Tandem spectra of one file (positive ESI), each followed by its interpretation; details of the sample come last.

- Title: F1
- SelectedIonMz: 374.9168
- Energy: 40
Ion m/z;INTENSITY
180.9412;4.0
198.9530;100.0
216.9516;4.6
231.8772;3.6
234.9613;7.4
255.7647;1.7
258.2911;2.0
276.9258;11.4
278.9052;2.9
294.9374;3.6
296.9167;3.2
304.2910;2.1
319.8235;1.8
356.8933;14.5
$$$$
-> Reads as inorganic or metal-containing ion. RT 11.9 min.

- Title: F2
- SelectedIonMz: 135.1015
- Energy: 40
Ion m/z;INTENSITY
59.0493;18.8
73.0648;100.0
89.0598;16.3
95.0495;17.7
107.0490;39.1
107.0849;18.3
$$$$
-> [M+H]+ of C6H14O3; a weak lead is 2-(2-Ethoxyethoxy)ethanol, CCOCCOCCO or something close to it. Likely class: Organooxygen compounds. RT 11.8 min.
Structure candidates for C6H14O3 [M+H]+, most likely first: 2-(2-Ethoxyethoxy)ethanol, CCOCCOCCO (0.45); none of these (0.55)
Peak formulas, by exact mass: 59.0493: C3H7O+; 73.0648: C4H9O+; 89.0598: C4H9O2+

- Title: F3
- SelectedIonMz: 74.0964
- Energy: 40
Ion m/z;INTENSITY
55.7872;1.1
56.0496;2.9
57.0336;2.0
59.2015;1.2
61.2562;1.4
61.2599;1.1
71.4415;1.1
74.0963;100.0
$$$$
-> The ion is C4H12N+. RT 11.8 min.

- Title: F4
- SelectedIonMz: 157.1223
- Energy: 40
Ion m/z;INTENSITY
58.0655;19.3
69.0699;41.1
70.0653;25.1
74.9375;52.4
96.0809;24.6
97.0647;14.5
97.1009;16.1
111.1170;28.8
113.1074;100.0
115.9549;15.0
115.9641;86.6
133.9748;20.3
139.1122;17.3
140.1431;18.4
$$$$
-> Low-mass fragments fit 139.1122 C9H15O+, 113.1074 C6H13N2+, 111.1170 C8H15+, 97.1009 C7H13+, 97.0647 C6H9O+, 96.0809 C6H10N+, 69.0699 C5H9+. No formula scored well. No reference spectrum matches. The spectrum may be mixed. RT 11.8 min.

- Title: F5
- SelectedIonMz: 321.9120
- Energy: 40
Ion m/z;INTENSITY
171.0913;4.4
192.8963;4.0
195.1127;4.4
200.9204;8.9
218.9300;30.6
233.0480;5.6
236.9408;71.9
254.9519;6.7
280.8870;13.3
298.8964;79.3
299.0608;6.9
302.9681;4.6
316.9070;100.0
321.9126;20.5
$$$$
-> Reads as inorganic or metal-containing ion. RT 11.8 min.

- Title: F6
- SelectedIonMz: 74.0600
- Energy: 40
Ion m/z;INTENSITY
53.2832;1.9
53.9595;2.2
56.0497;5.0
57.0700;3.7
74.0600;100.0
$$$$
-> Ion C3H8NO+, likely [M+H]+ of C3H7NO; structure open. The spectrum may be mixed. RT 11.7 min.

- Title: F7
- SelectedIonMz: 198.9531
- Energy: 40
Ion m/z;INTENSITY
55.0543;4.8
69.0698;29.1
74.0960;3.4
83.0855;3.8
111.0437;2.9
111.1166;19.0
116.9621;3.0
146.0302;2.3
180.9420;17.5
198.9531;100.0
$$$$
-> The ion is CH6NaO6P2+. RT 11.9 min.

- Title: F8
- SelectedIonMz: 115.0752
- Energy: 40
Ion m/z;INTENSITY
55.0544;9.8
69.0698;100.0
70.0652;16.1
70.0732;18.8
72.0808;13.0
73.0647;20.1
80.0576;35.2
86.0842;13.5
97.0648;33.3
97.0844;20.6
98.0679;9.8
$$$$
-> Neutral losses: H2O to 97.0648, CH2O2 to 69.0698. Low-mass fragments fit 97.0648 C6H9O+, 73.0647 C4H9O+, 70.0652 C4H8N+, 69.0698 C5H9+, 55.0544 C4H7+. No formula scored well. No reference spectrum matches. The spectrum may be mixed. RT 11.8 min.

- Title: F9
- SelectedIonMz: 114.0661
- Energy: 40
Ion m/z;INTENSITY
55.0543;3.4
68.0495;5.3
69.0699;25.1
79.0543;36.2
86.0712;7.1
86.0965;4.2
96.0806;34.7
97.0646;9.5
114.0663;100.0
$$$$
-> The ion is C4H8N3O+. This ion alone may not settle the call. The spectrum may be mixed. RT 11.8 min.

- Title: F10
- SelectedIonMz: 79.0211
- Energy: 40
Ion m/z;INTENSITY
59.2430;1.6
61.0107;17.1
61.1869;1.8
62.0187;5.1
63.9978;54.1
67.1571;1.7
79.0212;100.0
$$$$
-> [M+H]+ of C2H6OS; best candidate, uncertain: Dimethyl sulfoxide, C[S+](C)[O-]. RT 11.8 min.
Structure candidates for C2H6OS [M+H]+, most likely first: Dimethyl sulfoxide, C[S+](C)[O-] (0.65); none of these (0.35)
Peak formulas, by exact mass: 61.0107: C2H5S+; 79.0212: C2H7OS+ (precursor)

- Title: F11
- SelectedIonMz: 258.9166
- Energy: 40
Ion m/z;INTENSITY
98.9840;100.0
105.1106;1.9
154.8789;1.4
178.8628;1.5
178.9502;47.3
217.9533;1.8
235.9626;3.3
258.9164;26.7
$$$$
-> Reads as inorganic or metal-containing ion. RT 11.8 min.

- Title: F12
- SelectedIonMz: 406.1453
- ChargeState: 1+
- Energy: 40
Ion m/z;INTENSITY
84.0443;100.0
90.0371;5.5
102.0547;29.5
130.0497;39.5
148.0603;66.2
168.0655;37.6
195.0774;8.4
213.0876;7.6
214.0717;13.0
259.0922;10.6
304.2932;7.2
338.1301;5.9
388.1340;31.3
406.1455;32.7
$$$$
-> [M+H]+ of C15H23N3O10; a weak lead is H-Glu-Glu-Glu-OH, NC(CCC(=O)O)C(=O)NC(CCC(=O)O)C(=O)NC(CCC(=O)O)C(=O)O or something close to it. RT 11.9 min.
Structure candidates for C15H23N3O10 [M+H]+, most likely first: H-Glu-Glu-Glu-OH, NC(CCC(=O)O)C(=O)NC(CCC(=O)O)C(=O)NC(CCC(=O)O)C(=O)O (0.66); none of these (0.34)
Peak formulas, by exact mass: 84.0443: C4H6NO+; 102.0547: C4H8NO2+; 130.0497: C5H8NO3+; 148.0603: C5H10NO4+; 168.0655: C8H10NO3+; 213.0876: C9H13N2O4+; 214.0717: C9H12NO5+; 259.0922: C10H15N2O6+; 388.1340: C15H22N3O9+; 406.1455: C15H24N3O10+ (precursor)

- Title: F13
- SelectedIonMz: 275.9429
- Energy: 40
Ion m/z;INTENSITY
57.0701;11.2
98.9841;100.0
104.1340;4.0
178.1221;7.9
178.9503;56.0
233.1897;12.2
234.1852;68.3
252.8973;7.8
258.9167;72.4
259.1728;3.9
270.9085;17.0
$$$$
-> Neutral losses: NH3 to 258.9167. Low-mass fragments fit 57.0701 C4H9+. No formula scored well. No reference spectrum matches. RT 11.9 min.

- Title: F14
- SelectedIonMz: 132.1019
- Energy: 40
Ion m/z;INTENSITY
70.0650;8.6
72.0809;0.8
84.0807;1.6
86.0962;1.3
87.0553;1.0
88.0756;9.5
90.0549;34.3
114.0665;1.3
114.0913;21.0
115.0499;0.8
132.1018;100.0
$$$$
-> [M+H]+ of C6H13NO2; a weak lead is 4-(2-Hydroxyethyl)morpholine, OCCN1CCOCC1 or something close to it. RT 11.9 min.
Structure candidates for C6H13NO2 [M+H]+, most likely first: 4-(2-Hydroxyethyl)morpholine, OCCN1CCOCC1 (0.52); none of these (0.48)
Peak formulas, by exact mass: 70.0650: C4H8N+; 84.0807: C5H10N+; 88.0756: C4H10NO+; 90.0549: C3H8NO2+; 114.0913: C6H12NO+; 132.1018: C6H14NO2+ (precursor)

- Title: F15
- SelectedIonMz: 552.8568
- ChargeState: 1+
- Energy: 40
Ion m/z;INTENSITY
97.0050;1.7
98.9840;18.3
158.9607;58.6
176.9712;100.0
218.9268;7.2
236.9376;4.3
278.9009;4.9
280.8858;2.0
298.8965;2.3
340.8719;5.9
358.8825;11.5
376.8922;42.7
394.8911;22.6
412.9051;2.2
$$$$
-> Reads as inorganic or metal-containing ion. The spectrum may be mixed. RT 11.7 min.

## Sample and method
Acquired on: Thermo Q Exactive HF-X Orbitrap
Study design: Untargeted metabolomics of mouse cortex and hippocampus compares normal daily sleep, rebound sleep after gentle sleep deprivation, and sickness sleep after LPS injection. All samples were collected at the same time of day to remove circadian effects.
Method: data-dependent MS/MS, positive mode
Run type: pooled QC
Run details: chromatography: HILIC; SeQuant ZIC- pHILIC (150 x 2.1mm,5um); material: Brain
Data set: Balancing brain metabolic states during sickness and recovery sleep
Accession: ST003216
